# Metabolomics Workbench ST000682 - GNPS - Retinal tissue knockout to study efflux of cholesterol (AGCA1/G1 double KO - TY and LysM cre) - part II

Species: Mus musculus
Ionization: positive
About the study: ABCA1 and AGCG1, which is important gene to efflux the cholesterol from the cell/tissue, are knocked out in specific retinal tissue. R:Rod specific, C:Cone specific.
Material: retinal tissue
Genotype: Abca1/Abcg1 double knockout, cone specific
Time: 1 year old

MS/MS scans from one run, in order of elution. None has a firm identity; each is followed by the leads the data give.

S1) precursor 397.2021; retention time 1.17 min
Intense, 33-100%: 397.2020 [precursor]
Moderate, 8-33%: 119.0857 [C9H11+], 133.0648 [C9H9O+], 135.0803 [C9H11O+], 207.1019 [C12H15O3+], 263.1283 [C15H19O4+], 274.2746
Faint, 0-8%: 83.0492 [C5H7O+], 95.0494 [C6H7O+], 101.0236 [C4H5O3+], 107.0861 [C8H11+], 111.0442 [C6H7O2+], 129.0543 [C6H9O3+], 133.1009 [C10H13+], 145.1002, 149.0238 [C8H5O3+], 149.0955 [C10H13O+], 157.1009 [C12H13+], 161.0963 [C11H13O+], 171.1175 [C13H15+], 173.0967 [C12H13O+], 199.1118 [C14H15O+], 217.1219 [C14H17O2+], 239.1478, 379.3047, 391.2750
Annotation: Tentative composition C24H29O5+. Confidence 0.58.
Possible structures for C24H30O6 [M+H-H2O]+ (probability): Dimethyldibenzylidene sorbitol, Cc1ccc(C2OC3COC(c4ccc(C)c(C)c4)OC3C(C(O)CO)O2)cc1C: 0.10 | Cc1cc(C)cc(C2OC3COC(c4cc(C)cc(C)c4)OC3C(C(O)CO)O2)c1: 0.03 | none of these: 0.87

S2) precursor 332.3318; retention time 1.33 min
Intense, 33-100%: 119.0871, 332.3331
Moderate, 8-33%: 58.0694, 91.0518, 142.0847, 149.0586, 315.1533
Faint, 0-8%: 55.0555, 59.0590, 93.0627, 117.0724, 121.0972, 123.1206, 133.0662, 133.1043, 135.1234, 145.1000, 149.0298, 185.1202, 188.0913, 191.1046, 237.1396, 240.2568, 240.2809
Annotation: The ion is C23H42N+. This scan alone may not settle the call.

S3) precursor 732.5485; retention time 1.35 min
Intense, 33-100%: 732.5468 [precursor]
Moderate, 8-33%: 547.3308 [C24H51O13+], 634.4517 [C33H64NO10+]
Faint, 0-8%: 133.0858 [C6H13O3+], 177.1107, 221.1375 [C10H21O5+], 265.1693, 291.2323 [C19H31O2+], 371.2018, 385.2750 [C25H37O3+], 413.2721 [C19H41O9+], 503.3004, 526.2965, 554.2894, 573.4008, 590.4268, 605.3226, 617.4228, 634.3685, 715.5198 [C36H75O13+]
Annotation: Tentative composition C36H78NO13+. This scan alone may not settle the call. Confidence 0.74.

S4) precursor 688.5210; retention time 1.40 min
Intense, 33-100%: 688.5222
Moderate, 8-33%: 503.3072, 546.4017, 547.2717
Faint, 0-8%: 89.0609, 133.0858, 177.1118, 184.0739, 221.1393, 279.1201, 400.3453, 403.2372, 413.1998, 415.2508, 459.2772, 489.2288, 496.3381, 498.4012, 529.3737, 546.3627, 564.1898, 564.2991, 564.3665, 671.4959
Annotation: Tentative composition C34H74NO12+. This scan alone may not settle the call.

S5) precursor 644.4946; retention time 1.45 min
Intense, 33-100%: 644.4959 [precursor]
Moderate, 8-33%: 459.2813 [C20H43O11+], 600.4699
Faint, 0-8%: 89.0610, 133.0862 [C6H13O3+], 177.1124 [C8H17O4+], 221.1386 [C10H21O5+], 371.2289 [C16H35O9+], 415.2547 [C18H39O10+], 547.3995, 627.4693 [C32H67O11+]
Annotation: Ion C32H70NO11+, likely [M+NH4]+ of C32H66O11; structure open. Confidence 0.80.
Possible structures for C32H66O11 [M+NH4]+ (probability): CCCCCCCCCCCCOCCOCCOCCOCCOCCOCCOCCOCCOCCOCCO: 0.49 | none of these: 0.51

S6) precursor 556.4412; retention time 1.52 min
Intense, 33-100%: 371.2285 [C16H35O9+], 556.4432 [precursor]
Moderate, 8-33%: 133.0857 [C6H13O3+], 184.0734 [C9H12O4+•], 522.3576
Faint, 0-8%: 89.0601 [C4H9O2+], 177.1118 [C8H17O4+], 221.1375 [C10H21O5+], 327.2013 [C14H31O8+], 539.4168 [C28H59O9+]
Annotation: [M+NH4]+ of C28H58O9; a weak lead is Octaethylene glycol monododecyl ether, CCCCCCCCCCCCOCCOCCOCCOCCOCCOCCOCCOCCO or something close to it. Class: Organooxygen compounds. Confidence 0.68.
Possible structures for C28H58O9 [M+NH4]+ (probability): Octaethylene glycol monododecyl ether, CCCCCCCCCCCCOCCOCCOCCOCCOCCOCCOCCOCCO: 0.68 | none of these: 0.32

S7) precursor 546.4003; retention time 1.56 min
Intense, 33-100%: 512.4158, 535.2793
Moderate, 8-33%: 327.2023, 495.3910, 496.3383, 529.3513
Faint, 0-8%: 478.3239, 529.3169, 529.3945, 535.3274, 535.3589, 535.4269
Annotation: Tentative composition C29H56NO8+. This scan alone may not settle the call. Much of the strong signal is not assigned to this ion.

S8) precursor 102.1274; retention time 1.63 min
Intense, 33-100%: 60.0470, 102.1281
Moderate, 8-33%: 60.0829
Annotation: Tentative composition C6H16N+. Much of the strong signal is not assigned to this ion.

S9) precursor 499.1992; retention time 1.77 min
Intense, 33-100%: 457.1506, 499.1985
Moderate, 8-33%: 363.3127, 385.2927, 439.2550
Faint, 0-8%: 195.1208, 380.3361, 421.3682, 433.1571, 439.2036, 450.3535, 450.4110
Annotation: Tentative composition C22H38NaO7P2+. Another ion of the same compound would help confirm this.

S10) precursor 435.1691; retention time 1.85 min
Intense, 33-100%: 229.0027 [C5H11O6P2+], 235.1478 [C18H19+], 349.2118, 435.1709 [precursor]
Moderate, 8-33%: 117.0088, 147.0212 [C5H8O3P+], 165.0314 [C5H10O4P+], 183.0409, 220.1241 [C17H16+•], 254.2459, 322.2745, 379.1042
Faint, 0-8%: 83.0497 [C5H7O+], 135.0186, 159.0205 [C6H8O3P+], 205.1011 [C16H13+], 221.1288, 223.1453 [C10H24O3P+], 236.1507, 272.2579, 305.2436, 331.1427 [C12H29O6P2+], 331.2173, 349.2673, 379.1246
Annotation: Ion C19H33O7P2+, likely [M+H]+ of C19H32O7P2; structure open. This scan alone may not settle the call. Confidence 0.75.
Possible structures for C19H32O7P2 [M+H]+ (probability): CC(C)(C)c1ccc(OP2OCC(CO)(COP(O)O)CO2)c(C(C)(C)C)c1 (in silico): 0.13 | none of these: 0.87

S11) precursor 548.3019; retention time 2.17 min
Intense, 33-100%: 119.0861 [C9H11+], 263.1283 [C15H19O4+], 531.2743 [C33H39O6+]
Moderate, 8-33%: 133.0654 [C9H9O+], 307.1182 [C16H19O6+], 397.2015 [C24H29O5+], 411.1813 [C24H27O6+], 548.3004 [precursor]
Faint, 0-8%: 235.1483 [C18H19+], 243.1021 [C15H15O3+]
Annotation: Ion C33H42NO6+, likely [M+NH4]+ of C33H38O6; structure open. Confidence 0.89.

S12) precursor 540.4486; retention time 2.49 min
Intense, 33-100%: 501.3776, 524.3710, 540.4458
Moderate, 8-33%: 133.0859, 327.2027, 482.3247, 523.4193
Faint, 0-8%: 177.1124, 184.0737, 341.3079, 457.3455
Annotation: Tentative composition C28H62NO8+. Much of the strong signal is not assigned to this ion.

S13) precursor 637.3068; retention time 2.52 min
Intense, 33-100%: 581.2429 [C29H43O8P2+], 637.3060 [precursor]
Moderate, 8-33%: 525.1804 [C25H35O8P2+]
Faint, 0-8%: 337.0239 [C11H15O8P2+], 393.0871 [C15H23O8P2+], 469.1169 [C21H27O8P2+]
Annotation: Tentative composition C33H51O8P2+. Another ion of the same compound would help confirm this. Confidence 0.74.

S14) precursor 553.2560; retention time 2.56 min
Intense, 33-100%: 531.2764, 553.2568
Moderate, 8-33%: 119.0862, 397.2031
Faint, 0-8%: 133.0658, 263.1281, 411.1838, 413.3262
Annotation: Tentative composition C33H38NaO6+. Another ion of the same compound would help confirm this.

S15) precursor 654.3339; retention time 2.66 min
Intense, 33-100%: 581.2424 [C29H43O8P2+], 637.3047 [C33H51O8P2+]
Moderate, 8-33%: 393.0865 [C15H23O8P2+], 525.1797 [C25H35O8P2+], 638.7633, 638.9683, 639.1501, 654.3318 [precursor]
Faint, 0-8%: 337.0239 [C11H15O8P2+], 469.1180 [C21H27O8P2+], 635.2796, 638.3697, 639.3403, 639.5538
Annotation: [M+NH4]+ of C33H50O8P2; best candidate, uncertain: CC(C)(C)c1ccc(OP2(=O)OCC3(CO2)COP(=O)(Oc2ccc(C(C)(C)C)cc2C(C)(C)C)OC3)c(C(C)(C)C)c1. Confidence 0.63.
Possible structures for C33H50O8P2 [M+NH4]+ (probability): CC(C)(C)c1ccc(OP2(=O)OCC3(CO2)COP(=O)(Oc2ccc(C(C)(C)C)cc2C(C)(C)C)OC3)c(C(C)(C)C)c1: 0.63 | none of these: 0.37

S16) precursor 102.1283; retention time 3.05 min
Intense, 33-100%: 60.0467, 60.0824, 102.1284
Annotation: Tentative composition C6H16N+. Much of the strong signal is not assigned to this ion.

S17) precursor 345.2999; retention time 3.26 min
Intense, 33-100%: 327.2892 [C20H39O3+]
Moderate, 8-33%: 253.2533 [C17H33O+], 328.0826, 345.3008 [precursor]
Faint, 0-8%: 271.2641 [C17H35O2+]
Annotation: A weak lead: MG 17:0, C20H40O4, [M+H]+. Confidence 0.62.

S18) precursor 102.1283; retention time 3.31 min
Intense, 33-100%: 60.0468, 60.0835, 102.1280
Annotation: Tentative composition C6H16N+. Much of the strong signal is not assigned to this ion.

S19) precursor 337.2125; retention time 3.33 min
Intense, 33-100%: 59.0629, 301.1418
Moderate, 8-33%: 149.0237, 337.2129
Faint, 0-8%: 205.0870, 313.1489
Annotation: Reads as metal adduct ion. Confidence 0.54.
